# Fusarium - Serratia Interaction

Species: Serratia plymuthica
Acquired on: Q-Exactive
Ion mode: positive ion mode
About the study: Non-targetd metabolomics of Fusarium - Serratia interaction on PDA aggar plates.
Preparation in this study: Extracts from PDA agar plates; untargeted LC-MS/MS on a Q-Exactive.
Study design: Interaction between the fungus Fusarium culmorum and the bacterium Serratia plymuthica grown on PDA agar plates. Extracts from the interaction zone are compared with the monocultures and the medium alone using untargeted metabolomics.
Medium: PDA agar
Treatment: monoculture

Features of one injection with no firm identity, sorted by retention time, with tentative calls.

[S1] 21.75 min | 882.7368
**DOMINANT, > 40 %** 197.0811 [C10H13O4+ from *Cc1c(C)c(O)c(OC)c(OC)c1O]
**INTERMEDIATE, 10–40 %** 95.0857 [C7H11+] 81.0702 [C6H9+] 109.1013 [C8H13+]
**MINOR, ≤ 10 %** 93.0700 [C7H9+] 149.1328 [C11H17+] 135.1170 [C10H15+] 133.1014 [C10H13+] 121.1012 [C9H13+] 105.0702 [C8H9+] 449.2130 147.1177 [C11H15+] 123.1168 [C9H15+ from *C=C(C)CCC=C(C)C] 107.0856 [C8H11+] 119.0855 [C9H11+]
Interpretation: Likely Ubiquinol, COc1c(O)c(C)c(CC=C(C)CCC=C(C)CCC=C(C)CCC=C(C)CCC=C(C)CCC=C(C)CCC=C(C)CCC=C(C)CCC=C(C)CCC=C(C)C)c(O)c1OC (C59H92O4, [M+NH4]+). Likely class: Prenol lipids.
Possible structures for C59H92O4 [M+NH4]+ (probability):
Ubiquinol, COc1c(O)c(C)c(CC=C(C)CCC=C(C)CCC=C(C)CCC=C(C)CCC=C(C)CCC=C(C)CCC=C(C)CCC=C(C)CCC=C(C)CCC=C(C)C)c(O)c1OC: 0.73
something else: 0.27

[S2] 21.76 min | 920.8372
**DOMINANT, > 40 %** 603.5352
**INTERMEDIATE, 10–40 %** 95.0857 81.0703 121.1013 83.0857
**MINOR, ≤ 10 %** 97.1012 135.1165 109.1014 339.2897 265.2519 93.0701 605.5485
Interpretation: Fragments with one fitting formula: 135.1165 C10H15+, 121.1013 C9H13+, 109.1014 C8H13+, 97.1012 C7H13+, 95.0857 C7H11+, 93.0701 C7H9+, 83.0857 C6H11+, 81.0703 C6H9+. No formula scored well. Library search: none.

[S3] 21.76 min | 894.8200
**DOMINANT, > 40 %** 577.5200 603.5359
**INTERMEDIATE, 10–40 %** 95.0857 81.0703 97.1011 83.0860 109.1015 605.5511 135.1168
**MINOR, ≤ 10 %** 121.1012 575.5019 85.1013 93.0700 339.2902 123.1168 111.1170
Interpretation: Fragments with one fitting formula: 135.1168 C10H15+, 123.1168 C9H15+, 121.1012 C9H13+, 111.1170 C8H15+, 109.1015 C8H13+, 97.1011 C7H13+, 95.0857 C7H11+, 93.0700 C7H9+, 85.1013 C6H13+, 83.0860 C6H11+, 81.0703 C6H9+. No formula scored well. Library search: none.

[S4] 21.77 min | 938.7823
**DOMINANT, > 40 %** 938.7796 [C59H104NO7+ precursor]
**INTERMEDIATE, 10–40 %** 95.0856 [C7H11+] 81.0702 [C6H9+] 601.5184 [C39H69O4+] 126.1276 [C8H16N+] 109.1013 [C8H13+] 121.1012 [C9H13+] 166.1592 [C11H20N+] 168.1751 [C11H22N+] 79.0546 [C6H7+] 320.2596 [C20H34NO2+]
**MINOR, ≤ 10 %** 798.6526 154.1229 [C9H16NO+] 838.6932 [C53H92NO6+] 93.0700 [C7H9+] 83.0858 [C6H11+] 796.6384 91.0546 [C7H7+]
Interpretation: Best ion formula, uncertain: C59H104NO7+.

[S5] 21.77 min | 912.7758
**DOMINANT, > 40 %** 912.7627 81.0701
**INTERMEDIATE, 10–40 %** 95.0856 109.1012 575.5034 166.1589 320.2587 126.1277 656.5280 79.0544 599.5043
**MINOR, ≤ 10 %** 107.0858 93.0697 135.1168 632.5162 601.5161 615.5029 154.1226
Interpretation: Fragments with one fitting formula: 166.1589 C11H20N+, 135.1168 C10H15+, 126.1277 C8H16N+, 109.1012 C8H13+, 107.0858 C8H11+, 95.0856 C7H11+, 93.0697 C7H9+, 81.0701 C6H9+, 79.0544 C6H7+. No formula scored well. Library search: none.

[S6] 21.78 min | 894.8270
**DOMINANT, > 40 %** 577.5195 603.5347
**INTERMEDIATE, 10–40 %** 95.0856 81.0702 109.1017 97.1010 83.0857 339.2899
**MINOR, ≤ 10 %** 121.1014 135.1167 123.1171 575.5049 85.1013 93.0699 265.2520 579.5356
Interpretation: Fragments with one fitting formula: 135.1167 C10H15+, 123.1171 C9H15+, 121.1014 C9H13+, 109.1017 C8H13+, 97.1010 C7H13+, 95.0856 C7H11+, 85.1013 C6H13+, 83.0857 C6H11+, 81.0702 C6H9+. No formula scored well. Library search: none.

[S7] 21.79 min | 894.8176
**DOMINANT, > 40 %** 577.5196 [C37H69O4+] 603.5358
**INTERMEDIATE, 10–40 %** 95.0856 [C7H11+] 81.0700 [C6H9+] 109.1013 [C8H13+] 83.0857 [C6H11+] 97.1014 [C7H13+] 605.5499 [C39H73O4+] 121.1008 [C9H13+]
**MINOR, ≤ 10 %** 265.2516 [C18H33O+] 135.1171 [C10H15+] 93.0700 [C7H9+] 575.5031 85.1012 [C6H13+] 123.1167 [C9H15+] 247.2421 [C18H31+] 111.1168 [C8H15+]
Interpretation: Likely formula C55H104O7 ([M+NH4]+, ion C55H108NO7+). Likely class: Glycerolipids. A better scan would help confirm this.

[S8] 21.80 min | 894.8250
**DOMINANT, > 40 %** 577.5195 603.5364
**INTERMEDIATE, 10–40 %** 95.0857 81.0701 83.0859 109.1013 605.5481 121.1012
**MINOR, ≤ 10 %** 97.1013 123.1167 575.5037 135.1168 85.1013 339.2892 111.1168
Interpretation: Fragments with one fitting formula: 135.1168 C10H15+, 123.1167 C9H15+, 121.1012 C9H13+, 111.1168 C8H15+, 109.1013 C8H13+, 97.1013 C7H13+, 95.0857 C7H11+, 85.1013 C6H13+, 83.0859 C6H11+, 81.0701 C6H9+. No formula scored well. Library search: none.

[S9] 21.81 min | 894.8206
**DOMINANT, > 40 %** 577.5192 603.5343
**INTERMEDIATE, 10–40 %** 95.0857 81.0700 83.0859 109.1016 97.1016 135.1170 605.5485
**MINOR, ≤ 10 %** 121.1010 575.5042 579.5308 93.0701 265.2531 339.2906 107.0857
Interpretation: Fragments with one fitting formula: 135.1170 C10H15+, 121.1010 C9H13+, 109.1016 C8H13+, 107.0857 C8H11+, 97.1016 C7H13+, 95.0857 C7H11+, 93.0701 C7H9+, 83.0859 C6H11+, 81.0700 C6H9+. No formula scored well. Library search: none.

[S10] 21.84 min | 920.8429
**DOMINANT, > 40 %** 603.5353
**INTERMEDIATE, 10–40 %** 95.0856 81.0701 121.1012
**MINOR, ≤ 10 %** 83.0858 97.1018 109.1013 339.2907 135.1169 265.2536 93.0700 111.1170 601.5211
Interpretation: Fragments with one fitting formula: 135.1169 C10H15+, 121.1012 C9H13+, 111.1170 C8H15+, 109.1013 C8H13+, 97.1018 C7H13+, 95.0856 C7H11+, 93.0700 C7H9+, 83.0858 C6H11+, 81.0701 C6H9+. No formula scored well. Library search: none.

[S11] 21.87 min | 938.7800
**DOMINANT, > 40 %** 938.7811 [C59H104NO7+ precursor] 81.0702 [C6H9+] 95.0857 [C7H11+]
**INTERMEDIATE, 10–40 %** 126.1277 [C8H16N+] 166.1596 [C11H20N+] 93.0700 [C7H9+] 109.1014 [C8H13+] 168.1751 [C11H22N+] 107.0856 [C8H11+] 83.0856 [C6H11+]
**MINOR, ≤ 10 %** 133.1007 [C10H13+] 320.2583 [C20H34NO2+] 302.2482 [C20H32NO+] 91.0542 [C7H7+] 121.1016 [C9H13+] 601.5165 [C39H69O4+] 516.4073 [C32H54NO4+] 658.5430 [C41H72NO5+]
Interpretation: Best ion formula, uncertain: C59H104NO7+.

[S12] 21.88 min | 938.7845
**DOMINANT, > 40 %** 938.7822 [C59H104NO7+ precursor] 81.0702 [C6H9+]
**INTERMEDIATE, 10–40 %** 95.0857 [C7H11+] 109.1014 [C8H13+] 93.0700 [C7H9+] 126.1281 [C8H16N+] 166.1591 [C11H20N+] 107.0857 [C8H11+] 168.1752 [C11H22N+] 79.0545 [C6H7+]
**MINOR, ≤ 10 %** 154.1224 [C9H16NO+] 601.5188 [C39H69O4+] 119.0855 [C9H11+] 105.0700 [C8H9+] 121.1014 [C9H13+] 798.6537 320.2598 [C20H34NO2+] 658.5424 [C41H72NO5+]
Interpretation: Best ion formula, uncertain: C59H104NO7+.

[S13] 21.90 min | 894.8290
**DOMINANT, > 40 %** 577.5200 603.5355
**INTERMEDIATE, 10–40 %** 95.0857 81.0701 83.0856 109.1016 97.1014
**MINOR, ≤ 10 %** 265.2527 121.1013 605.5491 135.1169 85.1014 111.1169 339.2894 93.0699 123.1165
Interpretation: Fragments with one fitting formula: 135.1169 C10H15+, 123.1165 C9H15+, 121.1013 C9H13+, 111.1169 C8H15+, 109.1016 C8H13+, 97.1014 C7H13+, 95.0857 C7H11+, 93.0699 C7H9+, 85.1014 C6H13+, 83.0856 C6H11+, 81.0701 C6H9+. No formula scored well. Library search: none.

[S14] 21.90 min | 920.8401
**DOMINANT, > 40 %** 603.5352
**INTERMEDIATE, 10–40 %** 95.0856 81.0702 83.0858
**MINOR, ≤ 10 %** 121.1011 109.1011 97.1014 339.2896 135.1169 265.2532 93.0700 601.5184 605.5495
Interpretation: Fragments with one fitting formula: 135.1169 C10H15+, 121.1011 C9H13+, 109.1011 C8H13+, 97.1014 C7H13+, 95.0856 C7H11+, 93.0700 C7H9+, 83.0858 C6H11+, 81.0702 C6H9+. No formula scored well. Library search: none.

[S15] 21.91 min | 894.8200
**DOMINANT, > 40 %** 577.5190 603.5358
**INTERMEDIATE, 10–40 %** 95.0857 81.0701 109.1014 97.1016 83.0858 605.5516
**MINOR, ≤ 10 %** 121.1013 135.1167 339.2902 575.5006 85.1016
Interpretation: Fragments with one fitting formula: 135.1167 C10H15+, 121.1013 C9H13+, 109.1014 C8H13+, 97.1016 C7H13+, 95.0857 C7H11+, 83.0858 C6H11+, 81.0701 C6H9+. No formula scored well. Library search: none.
